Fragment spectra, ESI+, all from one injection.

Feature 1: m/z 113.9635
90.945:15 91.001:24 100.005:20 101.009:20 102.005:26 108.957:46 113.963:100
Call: Reads as inorganic or metal-containing ion. A better scan would help confirm this. Retention time: 6.6 min.

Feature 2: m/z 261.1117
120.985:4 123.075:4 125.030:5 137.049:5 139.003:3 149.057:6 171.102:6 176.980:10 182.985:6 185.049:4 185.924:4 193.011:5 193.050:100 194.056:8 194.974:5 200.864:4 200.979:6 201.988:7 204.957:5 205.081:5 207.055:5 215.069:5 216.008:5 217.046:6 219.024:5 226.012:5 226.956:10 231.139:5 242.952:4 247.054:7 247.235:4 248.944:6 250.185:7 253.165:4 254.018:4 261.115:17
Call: C15H17O4+; most likely C15H16O4 as [M+H]+. No structure assigned. Retention time: 6.6 min.
Peaks:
193.050 C10H9O4+ (loss of C5H8)
215.069 C13H11O3+ (loss of C2H6O)

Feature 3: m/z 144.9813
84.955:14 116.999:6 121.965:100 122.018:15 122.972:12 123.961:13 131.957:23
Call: Reads as inorganic or metal-containing ion. A better scan would help confirm this. Retention time: 7.5 min.

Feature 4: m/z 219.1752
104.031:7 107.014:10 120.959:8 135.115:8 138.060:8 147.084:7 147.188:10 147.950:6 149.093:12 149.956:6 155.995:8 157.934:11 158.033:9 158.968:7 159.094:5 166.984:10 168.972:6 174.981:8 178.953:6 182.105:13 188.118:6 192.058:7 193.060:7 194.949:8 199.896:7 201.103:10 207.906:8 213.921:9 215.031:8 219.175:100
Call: Best ion formula, uncertain: C15H23O+. A better scan would help confirm this. Retention time: 7.6 min.

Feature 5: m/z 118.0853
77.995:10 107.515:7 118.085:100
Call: Best ion formula, uncertain: C5H12NO2+. A better scan would help confirm this. Retention time: 7.9 min.

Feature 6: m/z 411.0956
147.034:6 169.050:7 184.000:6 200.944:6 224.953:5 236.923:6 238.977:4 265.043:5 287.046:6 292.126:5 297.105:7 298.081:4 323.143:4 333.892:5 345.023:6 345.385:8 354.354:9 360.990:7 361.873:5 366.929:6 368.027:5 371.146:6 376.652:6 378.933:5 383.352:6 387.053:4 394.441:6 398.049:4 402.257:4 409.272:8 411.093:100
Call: Best ion formula, uncertain: C22H16N2NaO5+. A better scan would help confirm this. Retention time: 8.0 min.

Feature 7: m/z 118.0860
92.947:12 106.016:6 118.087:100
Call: Best ion formula, uncertain: C5H12NO2+. Retention time: 8.0 min.

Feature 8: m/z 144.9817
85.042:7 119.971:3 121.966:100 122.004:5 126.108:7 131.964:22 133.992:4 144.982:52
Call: Reads as inorganic or metal-containing ion. Retention time: 8.2 min.

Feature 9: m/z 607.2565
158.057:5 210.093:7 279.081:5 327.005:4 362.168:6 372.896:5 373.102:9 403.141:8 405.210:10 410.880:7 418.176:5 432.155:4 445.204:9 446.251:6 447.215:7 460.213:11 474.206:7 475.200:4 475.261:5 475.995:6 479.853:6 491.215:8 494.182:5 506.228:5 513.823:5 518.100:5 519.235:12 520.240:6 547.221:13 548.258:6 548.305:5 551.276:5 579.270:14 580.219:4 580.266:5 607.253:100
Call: Best ion formula, uncertain: C35H35N4O6+. A better scan would help confirm this. Retention time: 9.0 min.

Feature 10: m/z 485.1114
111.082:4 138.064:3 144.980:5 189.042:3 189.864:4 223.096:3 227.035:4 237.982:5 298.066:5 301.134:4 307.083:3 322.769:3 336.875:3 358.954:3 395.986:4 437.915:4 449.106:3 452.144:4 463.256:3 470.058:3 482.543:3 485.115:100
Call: Best ion formula, uncertain: C23H21F3N2NaO3S+. This ion alone may not settle the call. Retention time: 9.3 min.

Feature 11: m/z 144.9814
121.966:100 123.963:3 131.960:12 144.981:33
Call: Reads as inorganic or metal-containing ion. Retention time: 9.4 min.

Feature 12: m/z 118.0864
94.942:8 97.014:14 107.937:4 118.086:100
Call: Composition C5H12NO2+; not identified further. Retention time: 9.6 min.

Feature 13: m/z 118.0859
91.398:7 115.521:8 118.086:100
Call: Best ion formula, uncertain: C5H12NO2+. A better scan would help confirm this. Retention time: 9.8 min.

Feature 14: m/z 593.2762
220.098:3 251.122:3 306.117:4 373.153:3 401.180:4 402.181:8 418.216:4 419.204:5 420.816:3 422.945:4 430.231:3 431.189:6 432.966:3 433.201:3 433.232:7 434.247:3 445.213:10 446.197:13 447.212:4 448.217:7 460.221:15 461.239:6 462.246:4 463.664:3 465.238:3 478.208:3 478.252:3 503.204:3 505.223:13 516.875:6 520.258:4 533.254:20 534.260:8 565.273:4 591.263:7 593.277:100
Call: Best ion formula, uncertain: C35H37N4O5+. Retention time: 10.0 min.
Peaks:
220.098 C12H14NO3+
373.153 C23H21N2O3+
401.180 C20H25N4O5+
402.181 C24H24N3O3+
418.216 C30H28NO+
419.204 C24H27N4O3+
431.189 C28H23N4O+
434.247 C31H32NO+
446.197 C27H28NO5+
447.212 C28H31O5+
460.221 C27H30N3O4+
461.239 C28H33N2O4+
478.208 C30H28N3O3+
503.204 C31H27N4O3+ (loss of C4H10O2)
505.223 C31H29N4O3+ (loss of C4H8O2)
520.258 C33H34N3O3+ (loss of C2H3NO2)
533.254 C33H33N4O3+ (loss of C2H4O2)
593.277 C35H37N4O5+ precursor

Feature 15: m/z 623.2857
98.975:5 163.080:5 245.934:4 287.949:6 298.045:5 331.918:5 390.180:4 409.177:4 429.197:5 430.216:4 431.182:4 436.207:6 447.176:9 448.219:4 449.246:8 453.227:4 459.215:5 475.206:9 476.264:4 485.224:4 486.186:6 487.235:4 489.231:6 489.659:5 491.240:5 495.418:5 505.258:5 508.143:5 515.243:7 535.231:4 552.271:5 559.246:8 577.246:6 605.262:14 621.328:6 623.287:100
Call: Best ion formula, uncertain: C36H39N4O6+. A better scan would help confirm this. Retention time: 10.1 min.
Candidates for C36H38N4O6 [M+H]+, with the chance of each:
COC(=O)CCC1=C(C)c2cc3[nH]c(cc4[nH]c(cc5nc(cc1n2)C(CCC(=O)OC)=C5C)c(C1CO1)c4C)c(C1CO1)c3C, p=9%
COC(=O)CCc1c(C)c2cc3nc(cc4nc(cc5[nH]c(cc1[nH]2)c(CCC(=O)OC)c5C)C(CC=O)=C4C)C(CC=O)=C3C, p=8%
not listed, p=83%
Peaks:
298.045 C14H8N3O5+
390.180 C23H24N3O3+
430.216 C31H28NO+
436.207 C33H26N+
448.219 C26H30N3O4+
475.206 C29H31O6+
485.224 C33H29N2O2+
486.186 C29H28NO6+
489.231 C31H29N4O2+
535.231 C32H31N4O4+ (loss of C4H8O2)
552.271 C35H38NO5+ (loss of CHN3O)
577.246 C34H33N4O5+ (loss of C2H6O)
623.287 C36H39N4O6+ precursor

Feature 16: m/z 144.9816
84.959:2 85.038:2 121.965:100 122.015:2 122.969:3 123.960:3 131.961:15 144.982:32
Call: Reads as inorganic or metal-containing ion. Retention time: 10.1 min.

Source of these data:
Organism: Citrus medica
MS platform: maXis 4G
Study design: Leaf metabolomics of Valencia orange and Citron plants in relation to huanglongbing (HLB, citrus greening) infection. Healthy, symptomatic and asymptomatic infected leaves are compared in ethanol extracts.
Material: leaf
Strain: Citron
Extract: ethanol
Title: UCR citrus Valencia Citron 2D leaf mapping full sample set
